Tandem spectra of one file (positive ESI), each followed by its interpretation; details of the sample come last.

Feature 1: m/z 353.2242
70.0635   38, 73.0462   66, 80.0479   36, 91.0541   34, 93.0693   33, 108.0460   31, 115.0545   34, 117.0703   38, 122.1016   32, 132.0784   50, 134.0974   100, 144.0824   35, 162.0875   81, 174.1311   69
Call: Small ions: 117.0703 C9H9+, 115.0545 C9H7+, 91.0541 C7H7+, 70.0635 C4H8N+. Often a marker: 91.0541 (benzyl or tropylium), 70.0635 (proline immonium); isomers are possible. Retention time: 1.9 min.

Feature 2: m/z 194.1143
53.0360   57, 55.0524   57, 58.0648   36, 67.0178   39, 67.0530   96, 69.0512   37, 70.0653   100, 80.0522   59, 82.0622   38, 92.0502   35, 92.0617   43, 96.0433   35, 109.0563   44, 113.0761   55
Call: Small ions: 70.0653 C4H8N+, 58.0648 C3H8N+. Often a marker: 70.0653 (proline immonium); isomers are possible. Retention time: 1.9 min.

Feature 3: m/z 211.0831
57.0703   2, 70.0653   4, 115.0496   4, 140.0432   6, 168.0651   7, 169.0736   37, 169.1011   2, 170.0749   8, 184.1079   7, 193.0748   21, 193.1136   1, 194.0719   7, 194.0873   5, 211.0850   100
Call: Mass differences fit C2H2O to 169.0736, C2H8NO4P to 70.0653. Small ions: 70.0653 C4H8N+. Retention time: 2.0 min.

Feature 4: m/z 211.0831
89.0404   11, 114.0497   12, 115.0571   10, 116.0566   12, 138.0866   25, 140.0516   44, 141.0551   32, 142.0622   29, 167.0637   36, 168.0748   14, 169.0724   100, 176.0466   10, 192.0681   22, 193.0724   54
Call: Mass differences fit H2O to 193.0724, H2O + NH3 to 176.0466, C2H2O to 169.0724. Retention time: 2.0 min.

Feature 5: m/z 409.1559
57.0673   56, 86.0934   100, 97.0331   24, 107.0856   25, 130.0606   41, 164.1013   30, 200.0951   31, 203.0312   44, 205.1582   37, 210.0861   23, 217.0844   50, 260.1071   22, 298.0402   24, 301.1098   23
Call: Small ions: 107.0856 C8H11+. Retention time: 2.0 min.

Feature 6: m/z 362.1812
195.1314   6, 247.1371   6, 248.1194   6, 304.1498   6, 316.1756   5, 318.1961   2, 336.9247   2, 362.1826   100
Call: Ion formula probably C16H28NO8+. This ion alone may not settle the call. Retention time: 2.1 min.

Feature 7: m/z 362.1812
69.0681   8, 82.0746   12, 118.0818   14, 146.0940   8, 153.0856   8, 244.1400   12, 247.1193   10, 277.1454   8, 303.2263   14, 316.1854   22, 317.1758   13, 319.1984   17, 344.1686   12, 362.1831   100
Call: Mass differences fit H2O to 344.1686. Small ions: 69.0681 C5H9+. Retention time: 2.1 min.

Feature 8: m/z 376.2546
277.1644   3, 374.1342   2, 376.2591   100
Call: Tentatively CC(C)(C)C(=O)Nc1cc(NC(=O)C(C)(C)C)cc(NC(=O)C(C)(C)C)c1 (C21H33N3O3, [M+H]+). This scan alone may not settle the call. Retention time: 2.1 min.
Chance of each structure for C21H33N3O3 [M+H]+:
  CC(C)(C)C(=O)Nc1cc(NC(=O)C(C)(C)C)cc(NC(=O)C(C)(C)C)c1, p=0.64
  something else, p=0.36

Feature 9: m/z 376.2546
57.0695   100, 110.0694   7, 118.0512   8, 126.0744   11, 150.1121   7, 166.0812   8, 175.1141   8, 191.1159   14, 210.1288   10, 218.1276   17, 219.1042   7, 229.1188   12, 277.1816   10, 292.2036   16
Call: Tentatively CC(C)(C)C(=O)Nc1cc(NC(=O)C(C)(C)C)cc(NC(=O)C(C)(C)C)c1 (C21H33N3O3, [M+H]+). This scan alone may not settle the call. Retention time: 2.1 min.
Chance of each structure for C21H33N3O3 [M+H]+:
  CC(C)(C)C(=O)Nc1cc(NC(=O)C(C)(C)C)cc(NC(=O)C(C)(C)C)c1, p=0.59
  something else, p=0.41
Annotated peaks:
  57.0695 = C4H9+
  110.0694 = C5H8N3+
  150.1121 = C6H16NO3+
  191.1159 = C11H15N2O+
  218.1276 = C12H16N3O+

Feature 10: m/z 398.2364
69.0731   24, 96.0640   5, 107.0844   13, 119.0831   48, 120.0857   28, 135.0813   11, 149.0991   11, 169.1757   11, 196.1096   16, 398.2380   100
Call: Ion C21H33N3NaO3+, likely [M+Na]+ of C21H33N3O3; structure open. Likely class: Benzene and substituted derivatives. This ion alone may not settle the call. Retention time: 2.1 min.
Annotated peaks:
  135.0813 = C9H11O+
  398.2380 = C21H33N3NaO3+ (precursor)

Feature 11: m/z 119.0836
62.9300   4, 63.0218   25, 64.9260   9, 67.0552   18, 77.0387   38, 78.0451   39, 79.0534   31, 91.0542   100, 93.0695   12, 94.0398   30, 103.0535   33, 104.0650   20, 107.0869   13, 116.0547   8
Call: Mass differences fit C4H8 to 63.0218. Small ions: 91.0542 C7H7+, 67.0552 C5H7+. Often a marker: 91.0542 (benzyl or tropylium); isomers are possible. Retention time: 2.2 min.

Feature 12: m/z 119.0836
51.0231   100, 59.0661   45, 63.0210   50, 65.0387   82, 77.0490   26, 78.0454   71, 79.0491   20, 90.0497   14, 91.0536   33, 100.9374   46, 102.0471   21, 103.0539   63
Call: Mass differences fit C2H4 to 91.0536, C4H8 to 63.0210. Retention time: 2.2 min.

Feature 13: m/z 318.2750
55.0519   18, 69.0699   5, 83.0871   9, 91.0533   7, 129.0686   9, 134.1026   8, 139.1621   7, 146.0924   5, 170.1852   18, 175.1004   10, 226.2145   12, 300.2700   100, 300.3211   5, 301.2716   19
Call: Ion formula probably C21H36NO+. This scan alone may not settle the call. Retention time: 2.2 min.
Annotated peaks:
  69.0699 = C5H9+
  91.0533 = C7H7+
  129.0686 = C10H9+
  226.2145 = C14H28NO+ (C7H8 lost)
  300.2700 = C21H34N+ (H2O lost)

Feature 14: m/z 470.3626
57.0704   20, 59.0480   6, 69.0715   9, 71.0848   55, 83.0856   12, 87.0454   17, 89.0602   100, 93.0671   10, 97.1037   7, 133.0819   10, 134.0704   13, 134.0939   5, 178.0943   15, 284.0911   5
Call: Tentatively CCCCCCCCCOCCOCCOCCOCCOCCOCCOCCO (C23H48O8, [M+NH4]+). This scan alone may not settle the call. Retention time: 2.2 min.
Chance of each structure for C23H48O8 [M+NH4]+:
  CCCCCCCCCOCCOCCOCCOCCOCCOCCOCCO, p=0.54
  something else, p=0.46
Annotated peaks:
  57.0704 = C4H9+
  59.0480 = C3H7O+
  71.0848 = C5H11+
  83.0856 = C6H11+
  89.0602 = C4H9O2+

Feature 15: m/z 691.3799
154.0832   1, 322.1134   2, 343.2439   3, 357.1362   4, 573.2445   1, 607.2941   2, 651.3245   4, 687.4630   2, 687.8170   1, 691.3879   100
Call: Ion formula probably C32H60NaO14+. Retention time: 2.2 min.
Annotated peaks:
  357.1362 = C13H25O11+
  607.2941 = C26H48NaO14+ (C6H12 lost)
  691.3879 = C32H60NaO14+ (precursor)

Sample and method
Source: Antarctic bacteria
Acquired on: Agilent QTOF
Treatment: untreated control
Medium: SBD
Title: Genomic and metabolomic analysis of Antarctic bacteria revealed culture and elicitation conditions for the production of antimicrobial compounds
